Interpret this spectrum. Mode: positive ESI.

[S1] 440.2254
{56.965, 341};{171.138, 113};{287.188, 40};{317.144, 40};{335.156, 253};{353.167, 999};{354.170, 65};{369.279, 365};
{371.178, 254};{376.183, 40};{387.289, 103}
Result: Tentative composition C20H35NNaO8+. This ion alone may not settle the call. Some main peaks are unassigned, so the spectrum may be mixed. RT 5.2 min.

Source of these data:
Species: Homo sapiens
MS platform: Q Exactive
Study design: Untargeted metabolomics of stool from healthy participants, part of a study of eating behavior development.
Sample: extract: ethanol-water (9:1); material: stool; method: C18 RP-UHPLC, Q Exactive, positive mode; clinical group: healthy
Data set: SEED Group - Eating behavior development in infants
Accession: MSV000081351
